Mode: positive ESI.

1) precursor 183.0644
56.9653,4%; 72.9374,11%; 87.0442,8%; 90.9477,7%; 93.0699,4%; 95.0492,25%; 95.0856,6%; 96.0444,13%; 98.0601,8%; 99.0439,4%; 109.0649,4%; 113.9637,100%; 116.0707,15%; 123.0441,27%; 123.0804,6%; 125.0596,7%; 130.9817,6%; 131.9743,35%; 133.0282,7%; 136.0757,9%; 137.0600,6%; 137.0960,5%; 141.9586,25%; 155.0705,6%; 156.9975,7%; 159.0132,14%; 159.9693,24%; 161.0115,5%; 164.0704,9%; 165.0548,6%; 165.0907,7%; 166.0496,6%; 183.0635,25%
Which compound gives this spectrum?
Ion formula C9H11O4+; adduct and structure open. A better scan would help confirm this. Some main peaks are unassigned, so the spectrum may be mixed. Retention time: 0.4 min.

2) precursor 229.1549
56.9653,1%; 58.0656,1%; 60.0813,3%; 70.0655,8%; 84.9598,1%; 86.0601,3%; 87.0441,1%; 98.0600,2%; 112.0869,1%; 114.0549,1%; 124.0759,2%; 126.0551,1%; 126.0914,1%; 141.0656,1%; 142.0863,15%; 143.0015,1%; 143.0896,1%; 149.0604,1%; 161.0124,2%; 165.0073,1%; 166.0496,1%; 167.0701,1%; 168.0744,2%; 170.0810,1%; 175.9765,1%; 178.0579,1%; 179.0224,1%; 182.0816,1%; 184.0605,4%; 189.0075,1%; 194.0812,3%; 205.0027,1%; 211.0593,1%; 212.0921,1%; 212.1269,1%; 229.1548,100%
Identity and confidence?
Ion C11H21N2O3+, likely [M+H]+ of C11H20N2O3; structure open. A better scan would help confirm this. Retention time: 0.4 min.

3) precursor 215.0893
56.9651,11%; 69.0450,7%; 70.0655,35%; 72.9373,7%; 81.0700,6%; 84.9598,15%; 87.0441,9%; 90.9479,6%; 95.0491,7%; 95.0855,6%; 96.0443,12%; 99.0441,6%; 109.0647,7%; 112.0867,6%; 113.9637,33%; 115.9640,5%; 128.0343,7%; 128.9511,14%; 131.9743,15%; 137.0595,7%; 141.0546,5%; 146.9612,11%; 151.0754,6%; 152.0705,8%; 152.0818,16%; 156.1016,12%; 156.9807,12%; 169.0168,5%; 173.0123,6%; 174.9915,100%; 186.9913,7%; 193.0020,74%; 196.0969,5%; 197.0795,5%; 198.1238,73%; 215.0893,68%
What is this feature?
Low-mass fragments fit 152.0818 C7H10N3O+, 96.0443 C5H6NO+, 87.0441 C4H7O2+, 70.0655 C4H8N+, 69.0450 C3H5N2+. Commonly read as 70.0655 (proline immonium), though other structures fit. Retention time: 0.4 min.

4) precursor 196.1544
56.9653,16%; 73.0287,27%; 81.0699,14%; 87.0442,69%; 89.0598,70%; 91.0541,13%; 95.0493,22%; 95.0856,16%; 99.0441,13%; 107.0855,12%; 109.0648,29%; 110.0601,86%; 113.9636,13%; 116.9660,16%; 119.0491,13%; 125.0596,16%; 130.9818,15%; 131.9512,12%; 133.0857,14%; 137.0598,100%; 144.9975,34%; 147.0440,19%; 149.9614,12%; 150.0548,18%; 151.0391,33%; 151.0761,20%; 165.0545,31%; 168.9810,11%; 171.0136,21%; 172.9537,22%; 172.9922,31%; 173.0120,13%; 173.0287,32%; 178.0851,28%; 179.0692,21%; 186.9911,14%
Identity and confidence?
Ion formula C8H22NO4+; adduct and structure open. A better scan would help confirm this. Some main peaks are unassigned, so the spectrum may be mixed. Retention time: 0.4 min.

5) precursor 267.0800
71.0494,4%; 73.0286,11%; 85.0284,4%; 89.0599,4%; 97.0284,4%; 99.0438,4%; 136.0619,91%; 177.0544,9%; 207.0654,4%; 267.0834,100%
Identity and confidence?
Low-mass fragments fit 136.0619 C5H6N5+, 73.0286 C3H5O2+. Commonly read as 136.0619 (protonated adenine), though other structures fit. Retention time: 0.4 min.

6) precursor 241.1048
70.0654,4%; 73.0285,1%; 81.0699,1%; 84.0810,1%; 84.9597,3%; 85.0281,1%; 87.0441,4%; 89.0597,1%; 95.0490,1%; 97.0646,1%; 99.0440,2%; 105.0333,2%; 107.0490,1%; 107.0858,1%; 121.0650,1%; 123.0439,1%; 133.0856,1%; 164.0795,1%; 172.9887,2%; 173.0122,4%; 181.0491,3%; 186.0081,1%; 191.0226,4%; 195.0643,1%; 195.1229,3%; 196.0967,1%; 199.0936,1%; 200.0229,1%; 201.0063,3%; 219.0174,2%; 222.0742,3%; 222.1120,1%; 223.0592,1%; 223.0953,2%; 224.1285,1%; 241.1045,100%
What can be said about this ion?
Losses from the precursor: H2O to 223.0953, C2H2O to 199.0936. Low-mass fragments fit 99.0440 C5H7O2+, 87.0441 C4H7O2+, 81.0699 C6H9+, 73.0285 C3H5O2+, 70.0654 C4H8N+. Commonly read as 70.0654 (proline immonium), though other structures fit. Retention time: 0.4 min.

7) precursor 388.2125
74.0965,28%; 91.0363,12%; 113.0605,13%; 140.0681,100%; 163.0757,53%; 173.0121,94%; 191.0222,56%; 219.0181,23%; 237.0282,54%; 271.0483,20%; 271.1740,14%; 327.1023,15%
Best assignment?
Tentative composition C22H30NO5+. A better scan would help confirm this. Retention time: 0.5 min.

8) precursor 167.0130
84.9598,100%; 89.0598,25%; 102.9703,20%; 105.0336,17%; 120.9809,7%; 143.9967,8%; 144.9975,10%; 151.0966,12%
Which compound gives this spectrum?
Likely inorganic or metal-containing ion. Retention time: 0.5 min.

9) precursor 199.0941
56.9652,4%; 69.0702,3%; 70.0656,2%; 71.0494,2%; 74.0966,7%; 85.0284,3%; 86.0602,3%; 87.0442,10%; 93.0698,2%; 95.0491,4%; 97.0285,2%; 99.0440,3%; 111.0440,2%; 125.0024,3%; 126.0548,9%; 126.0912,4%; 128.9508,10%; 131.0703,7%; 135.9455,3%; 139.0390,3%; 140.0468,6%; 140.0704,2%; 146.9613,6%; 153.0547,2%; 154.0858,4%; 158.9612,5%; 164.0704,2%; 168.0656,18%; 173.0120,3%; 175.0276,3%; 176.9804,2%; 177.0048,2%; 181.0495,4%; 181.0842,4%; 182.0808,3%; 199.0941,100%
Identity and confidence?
Losses from the precursor: H2O to 181.0842. Low-mass fragments fit 168.0656 C8H10NO3+, 139.0390 C7H7O3+, 131.0703 C6H11O3+, 87.0442 C4H7O2+, 69.0702 C5H9+. Retention time: 0.5 min.

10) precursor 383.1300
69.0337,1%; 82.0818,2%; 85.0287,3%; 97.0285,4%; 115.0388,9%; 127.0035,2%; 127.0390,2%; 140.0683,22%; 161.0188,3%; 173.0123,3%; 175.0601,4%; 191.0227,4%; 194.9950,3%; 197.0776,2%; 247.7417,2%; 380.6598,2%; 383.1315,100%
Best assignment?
Low-mass fragments fit 127.0390 C6H7O3+, 115.0388 C5H7O3+, 97.0285 C5H5O2+, 85.0287 C4H5O2+, 69.0337 C4H5O+. Retention time: 0.5 min.

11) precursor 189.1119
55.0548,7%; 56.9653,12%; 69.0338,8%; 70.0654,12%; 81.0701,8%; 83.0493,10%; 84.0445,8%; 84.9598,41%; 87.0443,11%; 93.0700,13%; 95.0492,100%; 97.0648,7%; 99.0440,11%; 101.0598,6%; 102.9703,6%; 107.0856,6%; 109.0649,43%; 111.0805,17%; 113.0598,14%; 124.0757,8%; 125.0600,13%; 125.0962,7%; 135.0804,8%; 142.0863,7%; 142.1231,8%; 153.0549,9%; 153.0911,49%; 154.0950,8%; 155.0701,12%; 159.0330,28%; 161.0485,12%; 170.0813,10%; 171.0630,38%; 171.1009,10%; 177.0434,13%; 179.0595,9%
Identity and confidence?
Losses from the precursor: 2 H2O to 153.0911. Low-mass fragments fit 113.0598 C6H9O2+, 111.0805 C7H11O+, 99.0440 C5H7O2+, 87.0443 C4H7O2+, 70.0654 C4H8N+. Retention time: 0.5 min.

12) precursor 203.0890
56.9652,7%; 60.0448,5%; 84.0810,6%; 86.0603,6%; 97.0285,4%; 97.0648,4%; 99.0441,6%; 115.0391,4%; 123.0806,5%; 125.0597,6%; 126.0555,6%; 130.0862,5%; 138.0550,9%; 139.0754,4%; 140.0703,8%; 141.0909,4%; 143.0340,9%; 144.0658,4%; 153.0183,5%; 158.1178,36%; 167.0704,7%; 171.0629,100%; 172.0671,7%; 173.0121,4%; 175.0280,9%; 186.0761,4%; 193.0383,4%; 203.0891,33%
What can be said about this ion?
Ion C7H16NaO5+, likely [M+Na]+ of C7H16O5; structure open. A better scan would help confirm this. Retention time: 0.5 min.
Structure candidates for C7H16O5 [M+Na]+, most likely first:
  COC(CC(O)C(O)CO)OC (in silico) (7%)
  COC(OC)C(O)C(O)C(C)O (in silico) (4%)
  other (89%)

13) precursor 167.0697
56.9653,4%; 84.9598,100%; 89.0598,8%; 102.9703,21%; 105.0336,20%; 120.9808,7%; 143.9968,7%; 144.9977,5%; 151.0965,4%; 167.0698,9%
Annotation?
Ion C9H11O3+, likely [M+H]+ of C9H10O3; structure open. Some main peaks are unassigned, so the spectrum may be mixed. Retention time: 0.5 min.

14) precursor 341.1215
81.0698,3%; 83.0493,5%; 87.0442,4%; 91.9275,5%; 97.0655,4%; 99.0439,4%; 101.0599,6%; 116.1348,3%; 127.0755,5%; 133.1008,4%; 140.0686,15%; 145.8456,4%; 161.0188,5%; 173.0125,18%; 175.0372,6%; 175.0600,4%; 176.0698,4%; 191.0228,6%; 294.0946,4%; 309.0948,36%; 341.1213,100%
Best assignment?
Losses from the precursor: CH4O to 309.0948. Low-mass fragments fit 133.1008 C10H13+, 127.0755 C7H11O2+, 101.0599 C5H9O2+, 97.0655 C6H9O+, 83.0493 C5H7O+. Retention time: 0.5 min.

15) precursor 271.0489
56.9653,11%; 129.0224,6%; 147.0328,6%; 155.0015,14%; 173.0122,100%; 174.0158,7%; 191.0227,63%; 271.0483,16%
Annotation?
Likely metal adduct ion. Retention time: 0.5 min.

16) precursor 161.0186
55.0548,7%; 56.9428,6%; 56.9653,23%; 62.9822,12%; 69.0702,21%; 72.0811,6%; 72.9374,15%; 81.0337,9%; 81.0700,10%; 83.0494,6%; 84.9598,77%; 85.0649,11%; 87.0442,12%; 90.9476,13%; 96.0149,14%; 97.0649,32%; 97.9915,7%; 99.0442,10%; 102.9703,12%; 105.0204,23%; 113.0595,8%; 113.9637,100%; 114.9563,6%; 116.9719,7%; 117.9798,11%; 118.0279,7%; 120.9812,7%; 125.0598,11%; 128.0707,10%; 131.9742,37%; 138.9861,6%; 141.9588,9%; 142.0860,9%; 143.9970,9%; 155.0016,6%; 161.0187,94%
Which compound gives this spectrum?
No confident match or formula. Retention time: 0.5 min.

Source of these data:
Sample origin: Homo sapiens
Acquired on: Q Exactive
Sample: extract: ethanol-water (9:1); time: day 4; material: arm skin swab; method: C18 reverse phase, positive ESI, Q Exactive
Keywords: SEED, untargeted metabolomics, fecal
